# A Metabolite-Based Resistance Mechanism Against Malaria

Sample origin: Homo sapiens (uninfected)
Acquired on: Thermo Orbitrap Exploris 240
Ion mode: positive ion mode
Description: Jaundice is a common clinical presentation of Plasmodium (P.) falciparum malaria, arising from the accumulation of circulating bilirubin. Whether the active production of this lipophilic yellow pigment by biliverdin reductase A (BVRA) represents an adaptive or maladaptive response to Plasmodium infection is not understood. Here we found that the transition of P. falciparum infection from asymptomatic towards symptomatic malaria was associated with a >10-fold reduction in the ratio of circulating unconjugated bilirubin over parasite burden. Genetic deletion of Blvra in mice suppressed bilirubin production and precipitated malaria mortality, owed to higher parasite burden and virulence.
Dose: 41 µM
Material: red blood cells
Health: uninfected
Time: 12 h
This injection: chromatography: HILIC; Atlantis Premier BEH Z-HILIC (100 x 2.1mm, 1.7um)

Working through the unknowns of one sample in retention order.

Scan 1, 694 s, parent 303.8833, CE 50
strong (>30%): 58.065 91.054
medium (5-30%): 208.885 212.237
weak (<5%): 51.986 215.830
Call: Small ions: 91.054 C7H7+, 58.065 C3H8N+. Often a marker: 91.054 (benzyl or tropylium); isomers are possible. No formula scored well. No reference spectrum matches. The spectrum may be mixed.

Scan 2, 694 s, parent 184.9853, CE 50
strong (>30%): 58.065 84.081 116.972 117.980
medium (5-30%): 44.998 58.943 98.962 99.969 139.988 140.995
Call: Reads as inorganic or metal-containing ion. Confidence 0.80.

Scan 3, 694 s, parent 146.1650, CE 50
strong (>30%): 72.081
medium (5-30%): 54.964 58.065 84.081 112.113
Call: Likely spermidine, NCCCCNCCCN or a close isomer (C7H19N3, [M+H]+). Likely class: Organonitrogen compounds. Confidence 0.84.
Ranked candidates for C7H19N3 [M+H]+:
- spermidine, NCCCCNCCCN: 49%
- something else: 51%
Peaks:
- 58.065 C3H8N+ (C4H12N2 lost)
- 72.081 C4H10N+ (C3H10N2 lost)

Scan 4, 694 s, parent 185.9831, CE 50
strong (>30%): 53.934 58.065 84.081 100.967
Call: Reads as inorganic or metal-containing ion. A better scan would help confirm this. Confidence 0.78. The spectrum may be mixed.

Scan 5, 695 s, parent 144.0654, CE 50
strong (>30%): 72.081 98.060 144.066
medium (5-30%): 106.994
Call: C6H10NO3+; most likely C6H9NO3 as [M+H]+. No structure assigned. Likely class: Carboxylic acids and derivatives. Confidence 0.86. The spectrum may be mixed.
Ranked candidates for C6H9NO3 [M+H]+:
- Trimethadione, CN1C(=O)OC(C)(C)C1=O: 38%
- something else: 62%
Peaks:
- 72.081 C4H10N+ (C2O3 lost)
- 98.060 C5H8NO+ (CH2O2 lost)
- 144.066 C6H10NO3+ precursor

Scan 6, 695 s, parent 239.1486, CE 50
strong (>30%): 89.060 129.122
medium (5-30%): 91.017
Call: C10H23O6+; most likely C10H22O6 as [M+H]+. No structure assigned. Confidence 0.72.
Ranked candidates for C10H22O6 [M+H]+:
- pentaethylene glycol, OCCOCCOCCOCCOCCO: 48%
- something else: 52%
Peaks:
- 89.060 C4H9O2+ (C6H14O4 lost)

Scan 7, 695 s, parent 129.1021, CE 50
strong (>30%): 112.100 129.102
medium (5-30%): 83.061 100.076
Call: C6H13N2O+; most likely C6H12N2O as [M+H]+. No structure assigned. Confidence 0.87.
Peaks:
- 83.061 C4H7N2+ (C2H6O lost)
- 100.076 C5H10NO+ (CH3N lost)
- 129.102 C6H13N2O+ precursor

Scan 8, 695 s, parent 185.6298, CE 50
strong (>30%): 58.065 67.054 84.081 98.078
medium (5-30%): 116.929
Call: No formula scored well. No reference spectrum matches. The spectrum may be mixed.

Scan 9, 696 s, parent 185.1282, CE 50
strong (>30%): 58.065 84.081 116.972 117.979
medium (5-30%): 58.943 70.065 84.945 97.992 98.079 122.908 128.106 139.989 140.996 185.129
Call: Reads as multiply charged ion. Another ion of the same compound would help confirm this. Confidence 0.90. The spectrum may be mixed.

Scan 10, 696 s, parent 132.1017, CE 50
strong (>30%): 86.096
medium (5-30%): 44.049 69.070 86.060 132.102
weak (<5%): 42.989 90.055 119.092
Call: Likely Leucine, CC(C)CC(N)C(=O)O or a close isomer (C6H13NO2, [M+H]+). Confidence 0.82.
Ranked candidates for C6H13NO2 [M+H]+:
- Leucine, CC(C)CC(N)C(=O)O: 82%
- something else: 18%
Peaks:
- 44.049 C2H6N+ (C4H8O2 lost)
- 69.070 C5H9+ (CH5NO2 lost)
- 86.060 C4H8NO+ (C2H6O lost)
- 86.096 C5H12N+ (CH2O2 lost)
- 90.055 C3H8NO2+ (C3H6 lost)
- 132.102 C6H14NO2+ precursor

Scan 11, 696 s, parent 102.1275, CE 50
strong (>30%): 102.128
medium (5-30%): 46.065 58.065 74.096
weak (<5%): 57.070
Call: [M+H]+ of C6H15N, probably Triethylamine, CCN(CC)CC. Confidence 0.71.
Ranked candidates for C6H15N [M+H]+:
- Triethylamine, CCN(CC)CC: 71%
- something else: 29%
Peaks:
- 46.065 C2H8N+ (C4H8 lost)
- 57.070 C4H9+ (C2H7N lost)
- 58.065 C3H8N+ (C3H8 lost)
- 74.096 C4H12N+ (C2H4 lost)
- 102.128 C6H16N+ precursor

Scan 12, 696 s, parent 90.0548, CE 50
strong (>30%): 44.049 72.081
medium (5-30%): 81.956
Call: C3H8NO2+; most likely C3H7NO2 as [M+H]+. No structure assigned. Confidence 0.76.
Ranked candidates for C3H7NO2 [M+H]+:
- Sarcosine, CNCC(=O)O: 14%
- Alanine, CC(N)C(=O)O: 3%
- beta-Alanine, NCCC(=O)O: 3%
- something else: 80%
Peaks:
- 44.049 C2H6N+ (CH2O2 lost)

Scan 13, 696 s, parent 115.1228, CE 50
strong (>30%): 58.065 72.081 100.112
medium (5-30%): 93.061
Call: Ion formula C6H15N2+; adduct and structure open.

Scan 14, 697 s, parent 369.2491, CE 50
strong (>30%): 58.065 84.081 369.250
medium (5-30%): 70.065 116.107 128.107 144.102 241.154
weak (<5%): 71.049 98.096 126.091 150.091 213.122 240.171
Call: Ion formula probably C18H33N4O4+. Confidence 0.77.
Peaks:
- 58.065 C3H8N+
- 70.065 C4H8N+
- 71.049 C4H7O+
- 84.081 C5H10N+
- 98.096 C6H12N+
- 116.107 C6H14NO+
- 126.091 C7H12NO+
- 128.107 C7H14NO+
- 144.102 C7H14NO2+
- 241.154 C12H21N2O3+ (C6H12N2O lost)
- 369.250 C18H33N4O4+ precursor

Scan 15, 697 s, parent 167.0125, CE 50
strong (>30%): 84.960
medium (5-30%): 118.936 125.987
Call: Reads as calcium adduct ion (CaC5H7N2O2+). A better scan would help confirm this. Confidence 0.87.
